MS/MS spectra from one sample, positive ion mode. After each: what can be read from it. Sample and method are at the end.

dict(Spectrum=1, PrecursorCharge="1+", PrecMz=382.2453, mzs=[283.1264,268.1667,268.1276,252.1529,251.1508,223.1558,178.1341,171.0764,169.0974,156.0772,141.1025,138.0663,136.0762,129.1026,120.0809,116.0706,110.0715,86.0966,84.0810,84.0445,72.0811,70.0655], intensities=[0.03,0.07,0.09,0.03,0.39,0.65,0.27,0.03,0.16,0.18,0.03,0.11,0.04,0.12,0.11,0.03,1.00,0.38,0.09,0.09,0.27,0.26], ann=["","C13H22N3O3+","","","C12H19N4O2+","C11H19N4O+","C10H16N3+","","C8H13N2O2+","C6H10N3O2+","","C6H8N3O+","","","C8H10N+","","C5H8N3+","C5H12N+","C5H10N+","C4H6NO+","C4H10N+","C4H8N+"])
Interpretation: [M+H]+ of C18H31N5O4; a weak lead is CCC(C)C(NC(=O)C(Cc1cnc[nH]1)NC(=O)C(N)CC(C)C)C(=O)O or something close to it. (p = 0.52). Retention 1.6 min.

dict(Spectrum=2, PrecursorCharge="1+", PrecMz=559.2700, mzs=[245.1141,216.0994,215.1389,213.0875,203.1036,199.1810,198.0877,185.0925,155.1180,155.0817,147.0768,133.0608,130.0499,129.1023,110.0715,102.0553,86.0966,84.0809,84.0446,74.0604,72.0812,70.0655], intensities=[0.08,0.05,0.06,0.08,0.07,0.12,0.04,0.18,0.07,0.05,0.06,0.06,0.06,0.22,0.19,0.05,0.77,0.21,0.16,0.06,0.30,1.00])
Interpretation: By mass alone: 155.1180 C8H15N2O+, 155.0817 C7H11N2O2+, 147.0768 C5H11N2O3+, 130.0499 C5H8NO3+, 110.0715 C5H8N3+, 86.0966 C5H12N+, 84.0809 C5H10N+, 84.0446 C4H6NO+, 74.0604 C3H8NO+, 72.0812 C4H10N+, 70.0655 C4H8N+. Possible markers: 110.0715 (histidine immonium), 86.0966 (leucine or isoleucine immonium), 84.0809 (lysine or pipecolate immonium). Tentative formulas, best first: C27H39N6O5S+, score 0.09. Retention 1.6 min.

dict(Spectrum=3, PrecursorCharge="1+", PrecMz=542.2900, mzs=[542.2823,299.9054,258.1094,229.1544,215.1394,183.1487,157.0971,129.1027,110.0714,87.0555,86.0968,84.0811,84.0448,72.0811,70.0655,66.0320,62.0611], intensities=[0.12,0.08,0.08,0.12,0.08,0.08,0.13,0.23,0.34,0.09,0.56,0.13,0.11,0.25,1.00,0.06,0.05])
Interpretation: By mass alone: 157.0971 C7H13N2O2+, 110.0714 C5H8N3+, 87.0555 C3H7N2O+, 86.0968 C5H12N+, 84.0811 C5H10N+, 84.0448 C4H6NO+, 72.0811 C4H10N+, 70.0655 C4H8N+. Possible markers: 110.0714 (histidine immonium), 86.0968 (leucine or isoleucine immonium), 70.0655 (proline immonium). Tentative formulas, best first: C26H44N3O7S+, score 0.17. Retention 1.6 min.

dict(Spectrum=4, PrecursorCharge="1+", PrecMz=340.1844, mzs=[340.1844,241.1159,224.1384,197.1301,196.1450,182.1296,156.0765,136.0760,129.1028,128.0324,120.0808,116.0711,110.0714,102.0550,88.0395,86.0967,84.0810,84.0448,83.0606,72.0813,70.0656,60.0450], intensities=[0.60,0.31,0.04,0.05,0.19,0.15,0.29,0.14,0.19,0.05,0.25,0.27,0.43,0.06,0.04,0.68,0.31,0.22,0.14,0.31,1.00,0.08], ann=["precursor","C9H18N2NaO4+ (C5H9NO lost)","","","C10H18N3O+","C9H16N3O+","C6H10N3O2+","C8H10NO+","","C3H7NNaO3+","C8H10N+","C5H10NO2+","C5H8N3+","C4H8NO2+","C3H6NO2+","C5H12N+","C5H10N+","C4H6NO+","C4H7N2+","C4H10N+","C4H8N+","C2H6NO+"])
Interpretation: Likely formula C14H27N3O5 ([M+Na]+, ion C14H27N3NaO5+). (p = 0.73). Retention 1.6 min.

dict(Spectrum=5, PrecursorCharge="1+", PrecMz=411.2200, mzs=[411.2241,312.1519,310.1744,264.1682,261.0899,233.0958,213.0868,188.0739,136.0763,133.0611,130.0504,129.1022,120.0810,110.0717,104.0530,102.0552,86.0967,84.0810,84.0447,72.0812,70.0655,56.0501], intensities=[0.95,0.08,0.19,0.25,0.12,0.09,0.09,0.08,0.10,0.07,0.07,0.27,0.10,0.42,0.36,0.12,1.00,0.35,0.23,0.32,0.90,0.09], ann=["precursor","","C13H25N3NaO4+","C12H23N3NaO2+","","","C9H13N2O4+","","C8H10NO+","C4H9N2O3+","C5H8NO3+","","C8H10N+","C5H8N3+","","C4H8NO2+","C5H12N+","C5H10N+","C4H6NO+","C4H10N+","C4H8N+","C3H6N+"])
Interpretation: Likely formula C17H32N4O6 ([M+Na]+, ion C17H32N4NaO6+). A better scan would help confirm this. (p = 0.85). Retention 1.7 min.

dict(Spectrum=6, PrecursorCharge="1+", PrecMz=396.1780, mzs=[324.1897,251.1026,231.0979,203.1034,166.0867,147.0768,140.0707,136.0759,130.0502,129.1023,120.0808,110.0718,102.0553,101.0712,88.0396,86.0966,84.0811,84.0446,74.0604,72.0812,70.0656,56.0501], intensities=[0.05,0.18,0.17,0.37,0.07,0.06,0.19,1.00,0.19,0.26,0.28,0.31,0.08,0.10,0.06,0.64,0.22,0.20,0.22,0.38,0.63,0.05], ann=["","C12H15N2O4+","C9H15N2O5+","C8H15N2O4+","C9H12NO2+","C5H11N2O3+","C7H10NO2+","C8H10NO+","C5H8NO3+","","C8H10N+","C5H8N3+","C4H8NO2+","C4H9N2O+","C3H6NO2+","C5H12N+","C5H10N+","C4H6NO+","C3H8NO+","C4H10N+","C4H8N+","C3H6N+"])
Interpretation: Likely formula C18H25N3O7 ([M+H]+, ion C18H26N3O7+). A better scan would help confirm this. (p = 0.88). Retention 1.7 min.
Ranked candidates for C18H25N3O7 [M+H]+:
- Thr-Glu-Phe, CC(O)C(N)C(=O)NC(CCC(=O)O)C(=O)NC(Cc1ccccc1)C(=O)O: 0.44
- Glu-Thr-Phe, CC(O)C(NC(=O)C(N)CCC(=O)O)C(=O)NC(Cc1ccccc1)C(=O)O: 0.05
- none of these: 0.51

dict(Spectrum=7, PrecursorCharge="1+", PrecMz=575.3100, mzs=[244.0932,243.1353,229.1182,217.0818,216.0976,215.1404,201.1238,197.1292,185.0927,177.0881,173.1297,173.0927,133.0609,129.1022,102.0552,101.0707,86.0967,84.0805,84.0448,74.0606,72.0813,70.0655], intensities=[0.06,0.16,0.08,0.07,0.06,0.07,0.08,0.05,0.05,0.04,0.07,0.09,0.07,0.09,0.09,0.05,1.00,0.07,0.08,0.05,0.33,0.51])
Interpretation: By mass alone: 173.0927 C7H13N2O3+, 102.0552 C4H8NO2+, 101.0707 C4H9N2O+, 86.0967 C5H12N+, 84.0805 C5H10N+, 84.0448 C4H6NO+, 72.0813 C4H10N+, 70.0655 C4H8N+. Possible markers: 86.0967 (leucine or isoleucine immonium), 70.0655 (proline immonium). Retention 1.7 min.

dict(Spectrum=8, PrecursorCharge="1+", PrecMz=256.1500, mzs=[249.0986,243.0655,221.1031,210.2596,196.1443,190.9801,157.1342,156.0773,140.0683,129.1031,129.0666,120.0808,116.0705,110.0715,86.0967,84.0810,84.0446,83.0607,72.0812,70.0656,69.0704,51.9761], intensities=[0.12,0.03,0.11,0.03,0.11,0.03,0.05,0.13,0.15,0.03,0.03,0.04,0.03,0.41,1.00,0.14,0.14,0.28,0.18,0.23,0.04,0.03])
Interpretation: By mass alone: 157.1342 C8H17N2O+, 110.0715 C5H8N3+, 86.0967 C5H12N+, 84.0810 C5H10N+, 84.0446 C4H6NO+, 83.0607 C4H7N2+, 72.0812 C4H10N+, 70.0656 C4H8N+. Possible markers: 110.0715 (histidine immonium), 86.0967 (leucine or isoleucine immonium), 70.0656 (proline immonium). Retention 1.7 min.

dict(Spectrum=9, PrecursorCharge="1+", PrecMz=403.1980, mzs=[403.1947,385.1878,306.1458,289.1181,284.1396,256.1454,229.1188,199.1815,171.1132,159.0918,159.0771,130.0656,129.1024,125.0712,116.0708,110.0715,102.0551,86.0967,84.0812,84.0447,72.0812,70.0656], intensities=[0.09,0.05,0.08,0.16,0.26,0.34,0.07,0.05,0.05,0.33,0.05,0.08,0.13,0.48,0.05,0.07,0.05,0.61,0.06,0.04,0.25,1.00], ann=["precursor","C20H25N4O4+ (H2O lost)","C15H20N3O4+ (C5H7NO lost)","C15H17N2O4+","C16H18N3O2+","C15H18N3O+","C10H17N2O4+","","C8H15N2O2+","C10H11N2+","C6H11N2O3+","C9H8N+","","C6H9N2O+","C5H10NO2+","C5H8N3+","C4H8NO2+","C5H12N+","C5H10N+","C4H6NO+","C4H10N+","C4H8N+"])
Interpretation: [M+H]+ of C20H26N4O5; a weak lead is CC(O)C(NC(=O)C(Cc1c[nH]c2ccccc12)NC(=O)C1CCCN1)C(=O)O or something close to it. Likely class: Carboxylic acids and derivatives. (p = 0.65). Retention 1.7 min.
Ranked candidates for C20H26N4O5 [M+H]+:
- CC(O)C(NC(=O)C(Cc1c[nH]c2ccccc12)NC(=O)C1CCCN1)C(=O)O: 0.65
- none of these: 0.35

dict(Spectrum=10, PrecursorCharge="1+", PrecMz=374.2285, mzs=[261.1449,227.1761,204.1349,201.1232,200.1850,199.1808,189.1236,148.0607,147.1132,143.1183,130.0865,130.0500,129.1024,120.0808,102.0552,87.0999,86.0967,84.0810,84.0447,72.0812,70.0655,69.0703], intensities=[0.09,0.14,0.03,0.01,0.02,0.40,0.02,0.09,0.03,0.03,0.02,0.02,0.11,0.01,0.02,0.03,1.00,0.09,0.03,0.05,0.04,0.01], ann=["C11H21N2O5+","C12H23N2O2+","","","","C11H23N2O+","","C5H10NO4+","","","","","","","","","C5H12N+","C5H10N+","","C4H10N+","",""])
Interpretation: [M+H]+ of C17H31N3O6; a weak lead is Ile-Ile-Glu, CCC(C)C(N)C(=O)NC(C(=O)NC(CCC(=O)O)C(=O)O)C(C)CC or something close to it. (p = 0.51). Retention 1.7 min.
Ranked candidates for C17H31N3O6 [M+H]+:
- Ile-Ile-Glu, CCC(C)C(N)C(=O)NC(C(=O)NC(CCC(=O)O)C(=O)O)C(C)CC: 0.17
- Leu-Leu-Glu, CC(C)CC(N)C(=O)NC(CC(C)C)C(=O)NC(CCC(=O)O)C(=O)O: 0.10
- Ile-Leu-Glu, CCC(C)C(N)C(=O)NC(CC(C)C)C(=O)NC(CCC(=O)O)C(=O)O: 0.07
- Leu-Ile-Glu, CCC(C)C(NC(=O)C(N)CC(C)C)C(=O)NC(CCC(=O)O)C(=O)O: 0.05
- none of these: 0.61

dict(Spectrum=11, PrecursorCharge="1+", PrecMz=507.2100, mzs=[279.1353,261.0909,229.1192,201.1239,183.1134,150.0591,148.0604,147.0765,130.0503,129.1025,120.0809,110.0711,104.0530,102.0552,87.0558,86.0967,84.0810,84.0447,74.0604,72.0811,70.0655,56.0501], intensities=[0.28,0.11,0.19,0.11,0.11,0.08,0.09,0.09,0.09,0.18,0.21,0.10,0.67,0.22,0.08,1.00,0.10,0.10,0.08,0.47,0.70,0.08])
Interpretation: By mass alone: 147.0765 C5H11N2O3+, 130.0503 C5H8NO3+, 120.0809 C8H10N+, 110.0711 C5H8N3+, 102.0552 C4H8NO2+, 87.0558 C3H7N2O+, 86.0967 C5H12N+, 84.0810 C5H10N+, 84.0447 C4H6NO+, 74.0604 C3H8NO+, 72.0811 C4H10N+, 70.0655 C4H8N+, 56.0501 C3H6N+. Possible markers: 120.0809 (phenylalanine immonium), 86.0967 (leucine or isoleucine immonium), 70.0655 (proline immonium). Retention 1.7 min.

dict(Spectrum=12, PrecursorCharge="1+", PrecMz=421.2100, mzs=[215.1395,207.0803,203.1024,187.1443,161.0746,159.0905,159.0769,152.1071,150.0586,142.1229,129.1026,120.0813,113.0713,110.0716,104.0529,86.0967,84.0810,84.0447,74.0606,72.0812,70.0656,56.0500], intensities=[0.29,0.26,0.13,0.33,0.10,0.19,0.18,0.08,0.24,0.17,0.08,0.08,0.18,0.14,0.16,1.00,0.10,0.09,0.15,0.16,0.40,0.08], ann=["C10H19N2O3+","","C8H15N2O4+","C9H19N2O2+","C6H13N2OS+","","C6H11N2O3+","C9H14NO+","C5H12NO2S+","C8H16NO+","","C8H10N+","C5H9N2O+","C5H8N3+","C4H10NS+","C5H12N+","C5H10N+","C4H6NO+","C3H8NO+","C4H10N+","C4H8N+","C3H6N+"])
Interpretation: Likely formula C17H32N4O6S ([M+H]+, ion C17H33N4O6S+). (p = 0.71). Retention 1.8 min.

dict(Spectrum=13, PrecursorCharge="1+", PrecMz=503.2700, mzs=[277.1030,259.0925,258.1086,243.1342,241.0824,227.1760,226.1194,215.1403,199.1808,185.1289,173.1290,148.0611,130.0502,129.1023,102.0551,101.0711,87.1001,86.0967,84.0810,84.0447,72.0812,70.0656], intensities=[0.06,0.37,0.07,0.08,0.16,0.15,0.04,0.09,0.27,0.04,0.04,0.07,0.10,0.14,0.09,0.12,0.05,1.00,0.08,0.21,0.16,0.20], ann=["C10H17N2O7+","C10H15N2O6+","C10H16N3O5+","C11H19N2O4+","C10H13N2O5+","C12H23N2O2+","C10H16N3O3+","","C11H23N2O+","","C8H17N2O2+","C5H10NO4+","C5H8NO3+","","C4H8NO2+","C4H9N2O+","","C5H12N+","C5H10N+","C4H6NO+","C4H10N+","C4H8N+"])
Interpretation: Tentative composition C22H39N4O9+. (p = 0.62). Retention 1.8 min.
Ranked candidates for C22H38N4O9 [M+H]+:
- CC(C)CC(N)C(=O)NC(CC(C)C)C(=O)NC(CCC(=O)O)C(=O)NC(CCC(=O)O)C(=O)O (in silico): 0.14
- none of these: 0.86

dict(Spectrum=14, PrecursorCharge="1+", PrecMz=523.2400, mzs=[259.0931,253.1292,247.1441,241.0829,219.1498,148.0608,147.0760,136.0757,130.0500,129.1024,120.0810,110.0713,104.0532,102.0550,90.0550,87.0555,86.0968,84.0812,84.0447,74.0605,72.0812,70.0655], intensities=[0.41,0.07,0.20,0.08,0.30,0.06,0.16,0.09,0.09,0.34,1.00,0.10,0.19,0.21,0.10,0.08,0.56,0.39,0.40,0.08,0.64,0.42], ann=["C10H15N2O6+","","C14H19N2O2+","C10H13N2O5+","C13H19N2O+","C5H10NO4+","C5H11N2O3+","C8H10NO+","C5H8NO3+","","C8H10N+","C5H8N3+","","C4H8NO2+","C3H8NO2+","C3H7N2O+","C5H12N+","C5H10N+","C4H6NO+","C3H8NO+","C4H10N+","C4H8N+"])
Interpretation: Tentative composition C24H35N4O9+. (p = 0.59). Retention 1.8 min.

dict(Spectrum=15, PrecursorCharge="1+", PrecMz=465.2800, mzs=[261.0909,251.1510,237.1354,223.1562,213.0883,209.1402,201.1244,187.1082,167.0815,159.1132,138.0665,129.1026,120.0813,110.0715,104.0531,102.0551,86.0967,84.0809,84.0447,72.0811,70.0655,60.0450], intensities=[0.55,0.45,0.40,0.32,0.24,0.56,0.31,0.50,0.21,0.74,0.19,0.31,0.30,1.00,0.44,0.12,0.90,0.13,0.31,0.76,0.76,0.13], ann=["","C12H19N4O2+","C11H17N4O2+","C11H19N4O+","C10H9N6+","C10H17N4O+","C9H17N2O3+","C8H15N2O3+","C8H11N2O2+","C7H15N2O2+","C6H8N3O+","","C8H10N+","C5H8N3+","","C4H8NO2+","C5H12N+","C5H10N+","C4H6NO+","C4H10N+","C4H8N+","C2H6NO+"])
Interpretation: Likely formula C22H36N6O5 ([M+H]+, ion C22H37N6O5+). A better scan would help confirm this. (p = 0.73). Retention 1.8 min.
Ranked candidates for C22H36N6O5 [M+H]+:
- CCC(C)C(NC(=O)C(NC(=O)C1CCCN1C(=O)C(N)Cc1cnc[nH]1)C(C)C)C(=O)O (in silico): 0.06
- CC(C)CC(NC(=O)C(NC(=O)C1CCCN1C(=O)C(N)Cc1cnc[nH]1)C(C)C)C(=O)O (in silico): 0.05
- none of these: 0.89

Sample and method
Species: Mus musculus
MS platform: Q Exactive
Run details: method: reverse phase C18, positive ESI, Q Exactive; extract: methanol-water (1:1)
Title: ABX 3D Mouse Plates 1-16
